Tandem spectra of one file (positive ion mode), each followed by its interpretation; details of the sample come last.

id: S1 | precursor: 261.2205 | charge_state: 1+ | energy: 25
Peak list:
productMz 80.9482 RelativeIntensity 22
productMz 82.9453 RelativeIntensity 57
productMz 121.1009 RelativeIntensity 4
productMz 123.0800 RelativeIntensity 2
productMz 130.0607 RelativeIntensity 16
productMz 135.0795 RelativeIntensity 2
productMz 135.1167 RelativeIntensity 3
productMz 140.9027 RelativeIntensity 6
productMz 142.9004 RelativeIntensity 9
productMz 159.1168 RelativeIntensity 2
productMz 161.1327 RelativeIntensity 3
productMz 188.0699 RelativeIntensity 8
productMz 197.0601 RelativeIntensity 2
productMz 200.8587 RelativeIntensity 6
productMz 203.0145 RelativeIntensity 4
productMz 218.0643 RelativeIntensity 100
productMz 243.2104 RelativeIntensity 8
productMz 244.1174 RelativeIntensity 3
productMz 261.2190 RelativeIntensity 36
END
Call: Composition C18H29O+; not identified further. A better scan would help confirm this. The spectrum may be mixed. Observed at 0.8 min.

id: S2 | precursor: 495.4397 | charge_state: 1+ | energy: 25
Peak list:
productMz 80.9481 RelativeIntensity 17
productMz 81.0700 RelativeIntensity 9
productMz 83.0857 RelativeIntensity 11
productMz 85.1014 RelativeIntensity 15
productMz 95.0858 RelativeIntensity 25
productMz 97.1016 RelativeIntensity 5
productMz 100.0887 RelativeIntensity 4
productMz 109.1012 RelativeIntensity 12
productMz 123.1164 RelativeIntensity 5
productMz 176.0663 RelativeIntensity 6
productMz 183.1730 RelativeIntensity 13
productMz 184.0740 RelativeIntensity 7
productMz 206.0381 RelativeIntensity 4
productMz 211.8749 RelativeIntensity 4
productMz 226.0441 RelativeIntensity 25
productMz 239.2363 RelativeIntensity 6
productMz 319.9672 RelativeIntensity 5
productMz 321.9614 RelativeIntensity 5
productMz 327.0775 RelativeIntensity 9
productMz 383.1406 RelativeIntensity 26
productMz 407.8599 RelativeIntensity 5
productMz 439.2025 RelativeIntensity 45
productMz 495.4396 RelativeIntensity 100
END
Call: Tentative composition C31H59O4+. The call may need more than this one scan. Observed at 0.8 min.

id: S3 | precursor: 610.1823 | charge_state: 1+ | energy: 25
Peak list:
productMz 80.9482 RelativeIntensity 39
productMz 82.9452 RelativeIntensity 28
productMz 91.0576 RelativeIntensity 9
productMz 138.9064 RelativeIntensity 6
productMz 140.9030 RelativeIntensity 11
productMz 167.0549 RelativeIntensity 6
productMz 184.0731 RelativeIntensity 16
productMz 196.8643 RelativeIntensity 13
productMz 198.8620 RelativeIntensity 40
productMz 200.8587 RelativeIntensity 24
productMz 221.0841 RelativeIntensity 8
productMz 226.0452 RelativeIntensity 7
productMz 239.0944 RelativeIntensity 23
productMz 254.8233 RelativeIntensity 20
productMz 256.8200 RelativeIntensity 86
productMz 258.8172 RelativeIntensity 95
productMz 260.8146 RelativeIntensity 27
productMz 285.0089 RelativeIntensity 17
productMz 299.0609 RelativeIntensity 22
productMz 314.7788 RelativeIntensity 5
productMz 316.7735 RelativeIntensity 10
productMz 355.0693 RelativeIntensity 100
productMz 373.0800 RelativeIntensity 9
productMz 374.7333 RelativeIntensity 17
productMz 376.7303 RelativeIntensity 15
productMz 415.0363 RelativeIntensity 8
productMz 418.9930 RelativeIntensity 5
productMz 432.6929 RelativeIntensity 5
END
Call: Reads as siloxane background ion. A better scan would help confirm this. Observed at 0.8 min.

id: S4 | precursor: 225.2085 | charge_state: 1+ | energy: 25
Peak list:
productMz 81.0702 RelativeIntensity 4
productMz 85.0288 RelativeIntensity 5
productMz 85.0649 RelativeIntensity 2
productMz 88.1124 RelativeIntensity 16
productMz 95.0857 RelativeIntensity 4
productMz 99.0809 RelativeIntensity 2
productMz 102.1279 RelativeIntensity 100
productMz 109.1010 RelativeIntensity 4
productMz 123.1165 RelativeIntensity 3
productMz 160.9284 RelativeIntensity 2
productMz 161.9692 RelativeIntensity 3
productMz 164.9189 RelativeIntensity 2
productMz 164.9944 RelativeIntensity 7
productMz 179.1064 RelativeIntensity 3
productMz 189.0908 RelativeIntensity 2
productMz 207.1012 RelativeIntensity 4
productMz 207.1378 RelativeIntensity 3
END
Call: Small ions: 102.1279 C6H16N+, 88.1124 C5H14N+. Observed at 0.8 min.

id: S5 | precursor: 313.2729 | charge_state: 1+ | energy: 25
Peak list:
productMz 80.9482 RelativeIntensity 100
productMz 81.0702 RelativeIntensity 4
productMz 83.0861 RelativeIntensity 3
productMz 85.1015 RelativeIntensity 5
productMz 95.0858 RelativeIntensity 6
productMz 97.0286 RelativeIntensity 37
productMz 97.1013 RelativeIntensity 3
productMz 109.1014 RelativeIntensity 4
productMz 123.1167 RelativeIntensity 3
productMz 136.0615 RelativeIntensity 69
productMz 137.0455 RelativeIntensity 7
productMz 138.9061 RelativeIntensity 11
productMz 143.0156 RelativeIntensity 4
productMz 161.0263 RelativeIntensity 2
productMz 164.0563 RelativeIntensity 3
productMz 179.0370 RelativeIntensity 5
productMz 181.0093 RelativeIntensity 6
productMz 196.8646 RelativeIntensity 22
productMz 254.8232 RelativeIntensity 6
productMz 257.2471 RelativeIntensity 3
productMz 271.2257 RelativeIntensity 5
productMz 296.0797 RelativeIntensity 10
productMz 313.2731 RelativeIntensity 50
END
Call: Tentative composition C19H37O3+. A better scan would help confirm this. Much of the strong signal is not assigned to this ion. The spectrum may be mixed. Observed at 0.8 min.

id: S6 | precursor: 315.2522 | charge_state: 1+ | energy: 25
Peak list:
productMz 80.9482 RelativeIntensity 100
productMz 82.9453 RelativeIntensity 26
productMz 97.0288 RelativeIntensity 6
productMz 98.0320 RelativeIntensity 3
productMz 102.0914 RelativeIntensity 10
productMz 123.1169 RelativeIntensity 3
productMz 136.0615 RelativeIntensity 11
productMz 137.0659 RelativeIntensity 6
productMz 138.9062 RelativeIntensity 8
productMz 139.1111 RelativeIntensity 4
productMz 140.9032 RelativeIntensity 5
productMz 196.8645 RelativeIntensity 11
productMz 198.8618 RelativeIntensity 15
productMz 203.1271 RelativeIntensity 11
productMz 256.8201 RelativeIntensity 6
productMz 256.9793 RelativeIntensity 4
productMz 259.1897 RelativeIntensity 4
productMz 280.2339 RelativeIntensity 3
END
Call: Composition C18H35O4+; not identified further. A better scan would help confirm this. Much of the strong signal is not assigned to this ion. The spectrum may be mixed. Observed at 0.8 min.

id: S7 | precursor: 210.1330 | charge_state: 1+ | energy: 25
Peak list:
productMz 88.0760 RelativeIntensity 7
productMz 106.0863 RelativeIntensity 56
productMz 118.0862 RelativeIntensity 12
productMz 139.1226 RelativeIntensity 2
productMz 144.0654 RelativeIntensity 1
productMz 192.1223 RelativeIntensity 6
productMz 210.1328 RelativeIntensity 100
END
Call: [M+H]+ of C8H19NO5; best candidate, uncertain: bis-tris, OCCN(CCO)C(CO)(CO)CO. Class: Organonitrogen compounds. The spectrum may be mixed. Observed at 0.8 min.
Annotated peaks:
  88.0760: C4H10NO+
  106.0863: C4H12NO2+
  118.0862: C5H12NO2+
  192.1223: C8H18NO4+
  210.1328: precursor
Candidates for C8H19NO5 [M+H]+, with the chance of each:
  bis-tris, OCCN(CCO)C(CO)(CO)CO, p=0.66
  other, p=0.34

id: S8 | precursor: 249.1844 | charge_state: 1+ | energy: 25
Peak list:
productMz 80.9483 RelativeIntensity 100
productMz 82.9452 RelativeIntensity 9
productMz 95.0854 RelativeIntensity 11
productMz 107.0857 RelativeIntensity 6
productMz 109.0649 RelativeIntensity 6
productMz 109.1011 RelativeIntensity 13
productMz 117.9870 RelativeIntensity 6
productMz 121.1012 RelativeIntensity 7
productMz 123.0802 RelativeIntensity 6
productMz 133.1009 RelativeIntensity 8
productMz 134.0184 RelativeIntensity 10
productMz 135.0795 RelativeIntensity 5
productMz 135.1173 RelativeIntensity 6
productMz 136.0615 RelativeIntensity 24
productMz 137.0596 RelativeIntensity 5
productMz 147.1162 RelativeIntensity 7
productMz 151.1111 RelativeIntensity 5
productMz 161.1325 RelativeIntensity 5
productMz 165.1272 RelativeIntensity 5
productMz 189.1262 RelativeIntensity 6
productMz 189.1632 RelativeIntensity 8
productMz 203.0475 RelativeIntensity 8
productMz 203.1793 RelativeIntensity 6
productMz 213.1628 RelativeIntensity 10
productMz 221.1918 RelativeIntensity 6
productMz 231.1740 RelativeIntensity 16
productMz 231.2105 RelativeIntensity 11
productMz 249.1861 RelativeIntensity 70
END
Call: Composition C16H25O2+; not identified further. Observed at 0.8 min.

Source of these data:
Sample origin: Homo sapiens
MS platform: ABI Sciex 6600 TripleTOF
Study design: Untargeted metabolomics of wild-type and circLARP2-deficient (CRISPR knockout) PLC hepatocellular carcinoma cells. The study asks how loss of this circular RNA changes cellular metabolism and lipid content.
Material: Cultured cells
Strain: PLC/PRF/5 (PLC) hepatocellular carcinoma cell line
Genotype: wild type
Sample: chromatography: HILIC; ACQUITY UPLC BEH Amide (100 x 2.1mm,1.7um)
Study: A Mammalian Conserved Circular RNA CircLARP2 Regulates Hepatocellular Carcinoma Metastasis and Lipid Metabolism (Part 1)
